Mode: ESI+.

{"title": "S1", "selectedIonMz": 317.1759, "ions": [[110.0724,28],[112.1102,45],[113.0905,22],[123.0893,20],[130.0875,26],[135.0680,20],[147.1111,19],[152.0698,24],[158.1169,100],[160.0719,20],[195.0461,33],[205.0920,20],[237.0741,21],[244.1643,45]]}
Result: By mass alone: 147.1111 C6H15N2O2+. Formula: undetermined. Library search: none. Retention 3.1 min.

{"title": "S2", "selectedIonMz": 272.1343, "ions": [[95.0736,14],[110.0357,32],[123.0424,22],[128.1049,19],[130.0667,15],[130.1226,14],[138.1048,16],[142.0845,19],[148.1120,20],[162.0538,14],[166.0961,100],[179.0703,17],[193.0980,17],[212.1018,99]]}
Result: Formula: undetermined. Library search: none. Retention 0.8 min.

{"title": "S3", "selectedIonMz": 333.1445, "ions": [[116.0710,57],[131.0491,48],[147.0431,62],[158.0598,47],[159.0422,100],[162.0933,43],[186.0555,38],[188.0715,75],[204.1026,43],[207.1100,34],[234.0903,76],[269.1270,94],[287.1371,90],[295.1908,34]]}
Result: Tentative composition C17H21N2O5+. This spectrum alone may not be enough to confirm it. Estimated probability 0.66. Retention 2.9 min.
Assigned peaks: 116.0710: C5H10NO2+; 131.0491: C9H7O+; 147.0431: C9H7O2+; 158.0598: C10H8NO+; 186.0555: C11H8NO2+; 204.1026: C12H14NO2+; 234.0903: C16H12NO+ loss of CH9NO4; 269.1270: C16H17N2O2+ loss of CH2O2 + H2O; 287.1371: C16H19N2O3+ loss of CH2O2

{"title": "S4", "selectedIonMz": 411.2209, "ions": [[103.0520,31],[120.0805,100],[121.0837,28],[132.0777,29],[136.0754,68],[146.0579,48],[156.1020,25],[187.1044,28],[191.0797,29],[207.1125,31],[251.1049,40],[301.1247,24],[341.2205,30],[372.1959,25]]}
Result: By mass alone: 156.1020 C8H14NO2+, 120.0805 C8H10N+. Possible markers: 120.0805 (phenylalanine immonium). Formula: undetermined. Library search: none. Retention 3.1 min.

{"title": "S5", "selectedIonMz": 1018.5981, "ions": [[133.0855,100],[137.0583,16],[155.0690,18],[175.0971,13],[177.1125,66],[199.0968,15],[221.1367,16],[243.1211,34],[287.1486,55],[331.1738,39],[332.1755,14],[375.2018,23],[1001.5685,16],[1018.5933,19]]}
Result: Neutral losses: NH3 to 1001.5685. Formula: undetermined. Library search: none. Retention 4.5 min.

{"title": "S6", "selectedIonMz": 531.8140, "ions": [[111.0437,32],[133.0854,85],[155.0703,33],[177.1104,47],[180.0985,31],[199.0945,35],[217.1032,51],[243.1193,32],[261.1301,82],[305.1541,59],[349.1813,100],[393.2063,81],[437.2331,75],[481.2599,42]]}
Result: By mass alone: 155.0703 C8H11O3+. Formula: undetermined. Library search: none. Retention 4.6 min.

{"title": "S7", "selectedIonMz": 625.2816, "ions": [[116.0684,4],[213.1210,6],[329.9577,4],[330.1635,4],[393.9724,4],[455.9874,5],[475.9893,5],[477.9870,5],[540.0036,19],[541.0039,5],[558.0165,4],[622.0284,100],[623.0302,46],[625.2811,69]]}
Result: Tentative composition C26H50KO14+. Another ion of the same compound would help confirm this. Some main peaks are unassigned, so the spectrum may be mixed. Retention 3.9 min.

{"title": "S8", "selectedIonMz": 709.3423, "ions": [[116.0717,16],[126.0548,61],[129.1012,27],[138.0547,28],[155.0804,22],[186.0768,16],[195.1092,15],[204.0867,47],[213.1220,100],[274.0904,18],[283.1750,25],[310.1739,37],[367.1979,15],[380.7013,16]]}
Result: Formula: undetermined. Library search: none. Retention 2.6 min.

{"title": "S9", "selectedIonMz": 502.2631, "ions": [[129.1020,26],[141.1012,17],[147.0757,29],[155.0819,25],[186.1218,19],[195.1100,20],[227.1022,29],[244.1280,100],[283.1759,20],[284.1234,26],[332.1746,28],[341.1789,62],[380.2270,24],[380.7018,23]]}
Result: By mass alone: 147.0757 C5H11N2O3+. Formula: undetermined. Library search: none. Retention 0.6 min.

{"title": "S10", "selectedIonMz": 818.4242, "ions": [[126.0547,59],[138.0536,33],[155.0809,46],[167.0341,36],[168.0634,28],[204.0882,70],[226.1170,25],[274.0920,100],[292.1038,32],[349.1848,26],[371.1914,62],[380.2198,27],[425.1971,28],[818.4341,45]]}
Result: Formula: undetermined. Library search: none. Retention 2.9 min.

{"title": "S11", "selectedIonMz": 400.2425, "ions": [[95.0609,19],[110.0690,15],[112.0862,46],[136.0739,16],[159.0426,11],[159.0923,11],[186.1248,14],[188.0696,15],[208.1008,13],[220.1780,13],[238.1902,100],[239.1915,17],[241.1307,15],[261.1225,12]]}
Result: C19H34N3O6+; most likely C19H33N3O6 as [M+H]+. No structure assigned. This scan alone may not settle the call. Estimated probability 0.87. Retention 4.1 min.
Assigned peaks: 95.0609: C5H7N2+; 112.0862: C5H10N3+; 159.0426: C10H7O2+; 159.0923: C10H11N2+; 188.0696: C11H10NO2+; 238.1902: C13H24N3O+; 241.1307: C12H19NO4+•
Possible structures for C19H33N3O6 [M+H]+ (probability): CCCCCCCC(=O)NCCc1cncn1C1OC(CO)C(O)C(O)C1O (in silico): 15%; not listed: 85%

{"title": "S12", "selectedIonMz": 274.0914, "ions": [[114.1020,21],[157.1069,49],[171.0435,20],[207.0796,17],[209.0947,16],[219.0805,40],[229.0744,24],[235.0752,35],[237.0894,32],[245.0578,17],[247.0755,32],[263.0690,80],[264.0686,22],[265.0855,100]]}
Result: Formula: undetermined. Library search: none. Retention 3.7 min.

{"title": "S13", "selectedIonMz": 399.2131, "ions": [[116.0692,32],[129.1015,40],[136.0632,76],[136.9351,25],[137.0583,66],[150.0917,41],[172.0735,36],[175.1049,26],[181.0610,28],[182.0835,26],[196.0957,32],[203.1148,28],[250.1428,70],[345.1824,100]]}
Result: Neutral losses: 3 H2O to 345.1824. By mass alone: 150.0917 C9H12NO+, 116.0692 C5H10NO2+. Formula: undetermined. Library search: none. Retention 1.2 min.

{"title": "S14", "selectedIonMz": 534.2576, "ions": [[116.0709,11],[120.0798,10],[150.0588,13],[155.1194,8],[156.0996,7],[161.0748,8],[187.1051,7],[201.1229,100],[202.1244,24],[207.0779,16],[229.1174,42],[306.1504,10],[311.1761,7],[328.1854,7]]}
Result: By mass alone: 120.0798 C8H10N+, 116.0709 C5H10NO2+. Formula: undetermined. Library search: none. Retention 3.7 min.

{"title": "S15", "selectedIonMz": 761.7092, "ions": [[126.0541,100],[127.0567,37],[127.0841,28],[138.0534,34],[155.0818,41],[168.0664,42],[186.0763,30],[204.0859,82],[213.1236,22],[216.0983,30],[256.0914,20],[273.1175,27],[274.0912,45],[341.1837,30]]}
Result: Formula: undetermined. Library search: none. Retention 2.7 min.

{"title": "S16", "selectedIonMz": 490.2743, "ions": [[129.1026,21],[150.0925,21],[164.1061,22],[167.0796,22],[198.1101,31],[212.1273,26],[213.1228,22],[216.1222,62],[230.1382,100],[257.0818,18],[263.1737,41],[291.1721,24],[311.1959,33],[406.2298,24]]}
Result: Tentative composition C22H40N3O9+. This scan alone may not settle the call. Estimated probability 0.57. Retention 2.8 min.
Assigned peaks: 129.1026: C6H13N2O+; 164.1061: C10H14NO+; 212.1273: C11H18NO3+; 213.1228: C10H17N2O3+; 216.1222: C10H18NO4+; 230.1382: C11H20NO4+; 257.0818: C15H13O4+; 263.1737: C15H23N2O2+; 311.1959: C16H27N2O4+

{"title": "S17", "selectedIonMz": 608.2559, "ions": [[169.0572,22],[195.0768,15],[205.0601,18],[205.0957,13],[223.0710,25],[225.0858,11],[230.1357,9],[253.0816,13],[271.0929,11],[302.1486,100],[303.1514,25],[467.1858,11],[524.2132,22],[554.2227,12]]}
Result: Tentative composition C27H38N5O11+. Another ion of the same compound would help confirm this. Estimated probability 0.59. Retention 3.2 min.
Assigned peaks: 195.0768: C9H11N2O3+; 205.0601: C10H9N2O3+; 205.0957: C11H13N2O2+; 223.0710: C10H11N2O4+; 225.0858: C10H13N2O4+; 253.0816: C11H13N2O5+; 271.0929: C11H15N2O6+; 302.1486: C16H20N3O3+; 554.2227: C27H32N5O8+ loss of 3 H2O

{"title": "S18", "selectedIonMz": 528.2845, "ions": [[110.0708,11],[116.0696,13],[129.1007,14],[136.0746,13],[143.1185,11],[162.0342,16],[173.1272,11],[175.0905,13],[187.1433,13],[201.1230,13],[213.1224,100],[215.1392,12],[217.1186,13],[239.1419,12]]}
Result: C24H42N5O6S+; most likely C24H41N5O6S as [M+H]+. No structure assigned. Class: Polypeptides. This scan alone may not settle the call. Estimated probability 0.91. Retention 3.3 min.
Assigned peaks: 110.0708: C5H8N3+; 116.0696: C5H10NO2+; 136.0746: C8H10NO+; 143.1185: C7H15N2O+; 173.1272: C8H17N2O2+; 175.0905: C7H15N2OS+; 187.1433: C9H19N2O2+; 201.1230: C9H17N2O3+; 213.1224: C10H17N2O3+; 215.1392: C10H19N2O3+; 217.1186: C9H17N2O4+
Possible structures for C24H41N5O6S [M+H]+ (probability): CCC(C)C(NC(=O)C(CCSC)NC(=O)C(C)N)C(=O)N1CCCC1C(=O)N1CCCC1C(=O)O (in silico): 6%; CSCCC(NC(=O)C(C)N)C(=O)NC(CC(C)C)C(=O)N1CCCC1C(=O)N1CCCC1C(=O)O (in silico): 4%; not listed: 90%

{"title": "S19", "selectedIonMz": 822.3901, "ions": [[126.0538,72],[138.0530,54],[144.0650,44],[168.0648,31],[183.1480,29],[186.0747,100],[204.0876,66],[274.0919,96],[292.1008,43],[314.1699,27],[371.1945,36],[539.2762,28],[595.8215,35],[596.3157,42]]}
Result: By mass alone: 144.0650 C6H10NO3+. Formula: undetermined. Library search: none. Retention 3.7 min.

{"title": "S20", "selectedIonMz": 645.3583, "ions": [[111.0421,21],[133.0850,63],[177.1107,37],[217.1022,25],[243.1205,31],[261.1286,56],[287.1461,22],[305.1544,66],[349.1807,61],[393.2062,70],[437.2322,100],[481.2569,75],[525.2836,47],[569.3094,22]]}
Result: Formula: undetermined. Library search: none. Retention 4.9 min.

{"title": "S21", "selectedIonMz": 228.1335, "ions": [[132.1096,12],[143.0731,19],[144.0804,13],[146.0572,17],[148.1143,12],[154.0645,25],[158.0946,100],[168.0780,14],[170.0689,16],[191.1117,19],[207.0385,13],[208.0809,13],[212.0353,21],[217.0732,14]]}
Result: Formula: undetermined. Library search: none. Retention 2.0 min.

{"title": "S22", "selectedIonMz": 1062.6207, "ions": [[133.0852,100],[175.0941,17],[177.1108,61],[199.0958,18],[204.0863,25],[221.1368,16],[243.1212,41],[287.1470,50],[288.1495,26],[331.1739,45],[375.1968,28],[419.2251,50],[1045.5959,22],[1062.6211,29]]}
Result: Neutral losses: NH3 to 1045.5959. Formula: undetermined. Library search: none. Retention 4.6 min.

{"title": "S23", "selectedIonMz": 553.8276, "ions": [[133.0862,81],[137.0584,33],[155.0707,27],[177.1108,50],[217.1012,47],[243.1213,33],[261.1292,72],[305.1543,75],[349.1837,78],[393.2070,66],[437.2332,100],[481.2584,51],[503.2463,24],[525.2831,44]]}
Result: By mass alone: 133.0862 C6H13O3+. Possible markers: 133.0862 (polyethylene glycol unit). Formula: undetermined. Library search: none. Retention 4.7 min.

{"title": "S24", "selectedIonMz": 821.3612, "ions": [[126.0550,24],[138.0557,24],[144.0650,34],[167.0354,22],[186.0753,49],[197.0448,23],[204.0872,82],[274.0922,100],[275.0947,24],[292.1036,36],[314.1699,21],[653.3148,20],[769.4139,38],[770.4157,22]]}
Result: By mass alone: 144.0650 C6H10NO3+, 138.0557 C7H8NO2+, 126.0550 C6H8NO2+. Formula: undetermined. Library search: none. Retention 3.5 min.

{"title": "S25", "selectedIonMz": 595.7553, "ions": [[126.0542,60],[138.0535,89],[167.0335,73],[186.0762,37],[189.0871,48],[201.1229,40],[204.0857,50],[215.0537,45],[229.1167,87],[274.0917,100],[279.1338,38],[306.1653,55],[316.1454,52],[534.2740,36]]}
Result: Formula: undetermined. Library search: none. Retention 1.2 min.

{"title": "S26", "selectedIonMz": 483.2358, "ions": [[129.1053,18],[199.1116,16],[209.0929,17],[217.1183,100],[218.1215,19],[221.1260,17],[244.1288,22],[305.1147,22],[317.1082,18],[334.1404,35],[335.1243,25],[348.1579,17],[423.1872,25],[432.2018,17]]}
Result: Formula: undetermined. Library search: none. Retention 2.6 min.

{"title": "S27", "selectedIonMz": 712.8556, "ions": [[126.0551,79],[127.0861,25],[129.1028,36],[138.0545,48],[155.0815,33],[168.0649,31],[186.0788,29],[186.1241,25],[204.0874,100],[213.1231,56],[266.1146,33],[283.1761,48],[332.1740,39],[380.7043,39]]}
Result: By mass alone: 129.1028 C6H13N2O+, 126.0551 C6H8NO2+. Formula: undetermined. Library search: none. Retention 2.7 min.

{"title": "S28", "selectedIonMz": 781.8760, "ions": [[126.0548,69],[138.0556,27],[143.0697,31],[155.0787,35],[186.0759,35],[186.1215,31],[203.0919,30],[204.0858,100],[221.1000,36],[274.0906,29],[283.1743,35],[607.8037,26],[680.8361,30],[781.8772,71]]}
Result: By mass alone: 138.0556 C7H8NO2+. Formula: undetermined. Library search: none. Retention 0.7 min.

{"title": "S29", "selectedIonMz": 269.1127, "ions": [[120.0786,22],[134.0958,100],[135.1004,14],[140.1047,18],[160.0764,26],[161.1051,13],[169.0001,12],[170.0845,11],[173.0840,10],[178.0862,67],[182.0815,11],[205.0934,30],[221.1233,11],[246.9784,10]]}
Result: Tentative composition C12H17N2O5+. Estimated probability 0.54. Retention 2.1 min.
Assigned peaks: 134.0958: C9H12N+; 170.0845: C11H10N2+•; 173.0840: C11H11NO+•; 178.0862: C10H12NO2+ loss of C2H5NO3; 182.0815: C9H12NO3+ loss of C3H5NO2

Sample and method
Listed for the study as a whole: Homo sapiens, Rattus norvegicus
Mass spectrometer: maXis
Preparation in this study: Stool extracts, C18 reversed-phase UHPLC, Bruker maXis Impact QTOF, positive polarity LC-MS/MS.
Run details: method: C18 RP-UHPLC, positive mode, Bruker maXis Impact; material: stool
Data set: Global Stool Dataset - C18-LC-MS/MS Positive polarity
